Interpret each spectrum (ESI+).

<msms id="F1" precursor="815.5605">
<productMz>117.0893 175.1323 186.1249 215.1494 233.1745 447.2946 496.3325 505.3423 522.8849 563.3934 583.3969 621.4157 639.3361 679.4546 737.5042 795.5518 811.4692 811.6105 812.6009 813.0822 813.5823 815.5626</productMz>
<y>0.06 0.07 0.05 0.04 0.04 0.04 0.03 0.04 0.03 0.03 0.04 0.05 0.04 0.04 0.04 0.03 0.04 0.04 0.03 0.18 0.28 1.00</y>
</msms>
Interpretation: Tentative composition C42H82NNaO10P+. The selected precursor is its M+1 isotope peak. RT = 521 s

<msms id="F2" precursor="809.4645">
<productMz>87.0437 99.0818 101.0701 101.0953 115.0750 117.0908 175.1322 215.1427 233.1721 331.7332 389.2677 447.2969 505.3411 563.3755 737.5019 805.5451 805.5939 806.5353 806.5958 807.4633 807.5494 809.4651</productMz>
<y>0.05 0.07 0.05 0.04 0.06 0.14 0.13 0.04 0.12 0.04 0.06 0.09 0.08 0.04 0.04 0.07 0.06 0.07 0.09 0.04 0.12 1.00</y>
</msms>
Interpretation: Tentative composition C43H69O14+. This scan alone may not settle the call. RT = 521 s

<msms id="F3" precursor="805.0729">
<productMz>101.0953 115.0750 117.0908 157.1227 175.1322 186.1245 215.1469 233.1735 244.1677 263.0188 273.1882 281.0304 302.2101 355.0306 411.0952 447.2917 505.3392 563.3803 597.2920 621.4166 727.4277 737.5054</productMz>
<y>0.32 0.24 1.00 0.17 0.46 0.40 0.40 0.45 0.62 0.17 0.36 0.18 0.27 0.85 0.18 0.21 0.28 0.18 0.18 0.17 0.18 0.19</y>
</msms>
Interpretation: Small ions: 157.1227 C9H17O2+, 117.0908 C6H13O2+. RT = 523 s

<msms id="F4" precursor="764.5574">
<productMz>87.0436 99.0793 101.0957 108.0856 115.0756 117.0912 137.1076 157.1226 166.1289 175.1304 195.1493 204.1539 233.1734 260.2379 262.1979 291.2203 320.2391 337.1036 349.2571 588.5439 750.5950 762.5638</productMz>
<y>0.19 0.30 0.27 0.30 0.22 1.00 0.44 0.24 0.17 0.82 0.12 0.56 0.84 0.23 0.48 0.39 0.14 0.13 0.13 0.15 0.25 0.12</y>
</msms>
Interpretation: Tentative composition C44H79NO7P+. This scan alone may not settle the call. RT = 513 s

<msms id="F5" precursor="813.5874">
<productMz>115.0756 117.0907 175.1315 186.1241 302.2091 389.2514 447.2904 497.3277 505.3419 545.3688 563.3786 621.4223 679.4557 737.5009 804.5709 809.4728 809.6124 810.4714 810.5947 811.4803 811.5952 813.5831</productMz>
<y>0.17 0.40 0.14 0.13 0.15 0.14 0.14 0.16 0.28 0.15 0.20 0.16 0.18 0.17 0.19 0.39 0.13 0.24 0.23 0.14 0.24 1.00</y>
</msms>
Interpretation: Small ions: 115.0756 C6H11O2+. RT = 522 s

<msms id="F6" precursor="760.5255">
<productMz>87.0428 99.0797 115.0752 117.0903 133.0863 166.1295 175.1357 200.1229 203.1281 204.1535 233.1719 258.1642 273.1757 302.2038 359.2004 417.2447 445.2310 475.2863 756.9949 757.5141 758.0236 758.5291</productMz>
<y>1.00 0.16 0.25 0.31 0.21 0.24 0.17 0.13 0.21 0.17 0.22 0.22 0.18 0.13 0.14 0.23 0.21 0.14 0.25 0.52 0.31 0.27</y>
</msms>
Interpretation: Small ions: 133.0863 C6H13O3+, 115.0752 C6H11O2+. RT = 520 s

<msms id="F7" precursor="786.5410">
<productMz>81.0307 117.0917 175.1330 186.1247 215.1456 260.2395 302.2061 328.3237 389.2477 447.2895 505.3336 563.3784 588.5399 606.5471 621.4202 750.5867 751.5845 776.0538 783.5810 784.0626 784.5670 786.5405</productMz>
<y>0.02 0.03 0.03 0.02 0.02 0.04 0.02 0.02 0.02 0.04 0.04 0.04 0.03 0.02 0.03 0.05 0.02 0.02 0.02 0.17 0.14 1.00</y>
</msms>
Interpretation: Tentative composition C46H77NO7P+. This scan alone may not settle the call. RT = 513 s

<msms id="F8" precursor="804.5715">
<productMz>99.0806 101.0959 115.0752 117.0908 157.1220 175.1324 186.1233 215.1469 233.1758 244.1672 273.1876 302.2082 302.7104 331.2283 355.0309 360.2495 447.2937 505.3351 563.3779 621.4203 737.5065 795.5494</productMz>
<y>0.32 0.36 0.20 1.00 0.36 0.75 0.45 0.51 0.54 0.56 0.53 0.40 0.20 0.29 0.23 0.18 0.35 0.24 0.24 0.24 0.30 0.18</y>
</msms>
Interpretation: Small ions: 157.1220 C9H17O2+, 115.0752 C6H11O2+, 101.0959 C6H13O+, 99.0806 C6H11O+. RT = 524 s

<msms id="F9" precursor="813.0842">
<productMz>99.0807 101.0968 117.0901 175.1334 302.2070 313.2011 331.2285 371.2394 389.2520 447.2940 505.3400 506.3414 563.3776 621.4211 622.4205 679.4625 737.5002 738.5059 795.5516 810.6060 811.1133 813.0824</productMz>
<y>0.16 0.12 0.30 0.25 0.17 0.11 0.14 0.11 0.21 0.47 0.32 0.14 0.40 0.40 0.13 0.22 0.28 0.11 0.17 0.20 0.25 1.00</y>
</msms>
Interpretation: Small ions: 101.0968 C6H13O+, 99.0807 C6H11O+. RT = 524 s

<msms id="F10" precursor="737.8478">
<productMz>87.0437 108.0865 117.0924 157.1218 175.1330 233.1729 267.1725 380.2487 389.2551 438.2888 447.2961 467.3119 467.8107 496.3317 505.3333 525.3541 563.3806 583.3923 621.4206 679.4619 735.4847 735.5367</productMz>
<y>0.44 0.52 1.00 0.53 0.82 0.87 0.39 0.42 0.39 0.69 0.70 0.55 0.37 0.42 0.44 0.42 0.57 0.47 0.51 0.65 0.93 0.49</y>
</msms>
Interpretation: Small ions: 87.0437 C4H7O2+. RT = 517 s

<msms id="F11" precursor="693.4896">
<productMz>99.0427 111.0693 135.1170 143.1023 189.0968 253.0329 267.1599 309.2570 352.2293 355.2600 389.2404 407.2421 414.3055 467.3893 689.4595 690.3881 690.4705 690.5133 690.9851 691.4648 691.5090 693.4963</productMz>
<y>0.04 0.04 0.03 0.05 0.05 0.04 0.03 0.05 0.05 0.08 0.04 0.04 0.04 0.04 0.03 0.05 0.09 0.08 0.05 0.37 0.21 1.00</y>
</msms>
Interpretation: Small ions: 135.1170 C10H15+. RT = 518 s

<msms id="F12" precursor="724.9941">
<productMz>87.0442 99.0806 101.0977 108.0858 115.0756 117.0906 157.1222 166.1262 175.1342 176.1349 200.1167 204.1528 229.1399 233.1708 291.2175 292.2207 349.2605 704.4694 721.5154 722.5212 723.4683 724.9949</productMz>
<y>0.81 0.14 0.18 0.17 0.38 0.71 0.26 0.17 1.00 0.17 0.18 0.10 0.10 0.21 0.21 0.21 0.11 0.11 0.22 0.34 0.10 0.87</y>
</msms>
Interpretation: Small ions: 157.1222 C9H17O2+, 115.0756 C6H11O2+, 99.0806 C6H11O+, 87.0442 C4H7O2+. RT = 515 s

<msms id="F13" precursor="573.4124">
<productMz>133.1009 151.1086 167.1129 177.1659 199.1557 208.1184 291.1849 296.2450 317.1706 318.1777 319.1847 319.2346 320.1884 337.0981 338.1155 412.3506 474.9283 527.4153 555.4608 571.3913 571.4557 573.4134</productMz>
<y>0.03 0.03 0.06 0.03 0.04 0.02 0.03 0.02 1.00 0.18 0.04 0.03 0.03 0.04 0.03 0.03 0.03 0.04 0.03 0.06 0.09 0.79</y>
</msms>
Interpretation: Tentative composition C35H57O6+. This scan alone may not settle the call. Some main peaks are unassigned, so the spectrum may be mixed. RT = 520 s

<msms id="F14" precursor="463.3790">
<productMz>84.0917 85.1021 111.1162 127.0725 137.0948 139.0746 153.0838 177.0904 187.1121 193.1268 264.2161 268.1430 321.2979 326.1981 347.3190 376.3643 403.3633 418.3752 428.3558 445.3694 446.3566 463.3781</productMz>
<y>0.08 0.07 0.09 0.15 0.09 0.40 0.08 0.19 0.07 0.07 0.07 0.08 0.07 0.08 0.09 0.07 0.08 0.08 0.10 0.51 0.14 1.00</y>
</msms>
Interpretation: Tentative composition C29H51O4+. RT = 509 s

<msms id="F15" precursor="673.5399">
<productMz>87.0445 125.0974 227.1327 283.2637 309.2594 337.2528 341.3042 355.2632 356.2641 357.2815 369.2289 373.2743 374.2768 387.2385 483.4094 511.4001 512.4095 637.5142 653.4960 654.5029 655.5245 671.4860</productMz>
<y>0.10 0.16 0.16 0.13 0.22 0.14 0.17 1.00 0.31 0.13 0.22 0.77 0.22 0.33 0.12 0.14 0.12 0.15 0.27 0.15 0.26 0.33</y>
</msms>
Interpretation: The ion is C42H73O6+. This scan alone may not settle the call. RT = 518 s

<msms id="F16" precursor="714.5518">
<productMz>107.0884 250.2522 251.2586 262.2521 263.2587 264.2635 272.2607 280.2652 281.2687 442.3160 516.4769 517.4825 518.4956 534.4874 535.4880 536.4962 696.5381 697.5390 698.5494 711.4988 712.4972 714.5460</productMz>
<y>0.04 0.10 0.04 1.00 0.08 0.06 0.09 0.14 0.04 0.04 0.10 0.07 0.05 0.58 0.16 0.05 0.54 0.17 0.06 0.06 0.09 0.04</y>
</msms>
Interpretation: A weak lead: HexCer 34:2;O3, C40H75NO9, [M+H]+. RT = 510 s.
Peak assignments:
- 250.2522 C17H32N+
- 262.2521 C18H32N+
- 516.4769 C34H62NO2+ loss of C6H14O7
- 517.4825 C31H65O5+ loss of C9H11NO4
- 534.4874 C34H64NO3+ loss of C6H12O6
- 696.5381 C40H74NO8+ loss of H2O
- 714.5460 C40H76NO9+ precursor

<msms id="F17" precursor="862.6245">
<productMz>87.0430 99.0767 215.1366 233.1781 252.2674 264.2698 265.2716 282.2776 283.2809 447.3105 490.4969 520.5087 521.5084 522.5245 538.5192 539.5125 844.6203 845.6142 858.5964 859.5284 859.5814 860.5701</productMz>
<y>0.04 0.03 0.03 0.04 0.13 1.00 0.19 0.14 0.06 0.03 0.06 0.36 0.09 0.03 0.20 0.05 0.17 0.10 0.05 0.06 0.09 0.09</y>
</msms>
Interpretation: The ion is C46H88NO13+. This scan alone may not settle the call. RT = 520 s

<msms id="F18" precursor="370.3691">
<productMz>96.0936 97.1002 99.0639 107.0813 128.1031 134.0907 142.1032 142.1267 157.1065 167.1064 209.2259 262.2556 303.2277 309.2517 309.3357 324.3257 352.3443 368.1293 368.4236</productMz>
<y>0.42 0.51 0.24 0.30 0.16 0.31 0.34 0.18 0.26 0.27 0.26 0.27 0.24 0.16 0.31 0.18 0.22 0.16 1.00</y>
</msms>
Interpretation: Neutral losses: C2H6O to 324.3257. Small ions: 107.0813 C3H11N2O2+. RT = 519 s

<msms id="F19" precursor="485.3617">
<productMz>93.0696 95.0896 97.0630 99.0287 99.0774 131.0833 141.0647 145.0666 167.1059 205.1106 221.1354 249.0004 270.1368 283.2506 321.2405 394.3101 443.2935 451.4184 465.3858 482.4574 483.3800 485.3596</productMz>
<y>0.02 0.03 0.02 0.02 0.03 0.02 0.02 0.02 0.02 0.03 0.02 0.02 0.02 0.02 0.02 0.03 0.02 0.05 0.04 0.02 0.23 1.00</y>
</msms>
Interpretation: Tentative composition C29H50NaO4+. Another ion of the same compound would help confirm this. RT = 509 s

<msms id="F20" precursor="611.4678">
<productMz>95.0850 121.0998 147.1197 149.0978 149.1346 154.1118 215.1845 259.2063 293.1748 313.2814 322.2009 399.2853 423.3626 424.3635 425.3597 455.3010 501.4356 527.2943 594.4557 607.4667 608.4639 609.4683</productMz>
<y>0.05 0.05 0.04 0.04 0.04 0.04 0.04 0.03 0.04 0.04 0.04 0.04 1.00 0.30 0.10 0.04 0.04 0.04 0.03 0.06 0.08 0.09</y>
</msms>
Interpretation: C39H63O5+; most likely C39H62O5 as [M+H]+. No structure assigned. Class: Prenol lipids. This scan alone may not settle the call. RT = 523 s.
Peak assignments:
- 95.0850 C7H11+
- 293.1748 C17H25O4+
- 423.3626 C30H47O+ loss of C9H16O4

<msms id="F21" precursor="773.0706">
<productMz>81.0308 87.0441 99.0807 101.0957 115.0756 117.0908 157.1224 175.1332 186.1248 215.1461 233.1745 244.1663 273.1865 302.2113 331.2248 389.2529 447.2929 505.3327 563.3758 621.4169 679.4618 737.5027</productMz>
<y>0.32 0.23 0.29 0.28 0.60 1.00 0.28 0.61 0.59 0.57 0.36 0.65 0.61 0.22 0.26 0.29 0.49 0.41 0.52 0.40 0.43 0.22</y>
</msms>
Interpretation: Small ions: 157.1224 C9H17O2+, 117.0908 C6H13O2+, 115.0756 C6H11O2+, 99.0807 C6H11O+, 87.0441 C4H7O2+. RT = 516 s

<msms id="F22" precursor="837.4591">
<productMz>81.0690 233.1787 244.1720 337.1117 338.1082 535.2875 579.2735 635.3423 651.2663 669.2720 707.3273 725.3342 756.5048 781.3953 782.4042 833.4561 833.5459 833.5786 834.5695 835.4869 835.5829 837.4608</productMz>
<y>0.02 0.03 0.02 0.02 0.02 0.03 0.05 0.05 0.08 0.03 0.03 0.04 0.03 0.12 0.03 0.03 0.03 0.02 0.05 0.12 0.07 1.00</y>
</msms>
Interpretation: Neutral losses: C4H8 to 781.3953. Small ions: 81.0690 C6H9+. RT = 524 s

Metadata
Organism or sample type: Homo sapiens
Acquired on: maXis
Material: feces
Data set: Danone fermentation study
Keywords: fecal, fermentation, fermented foods
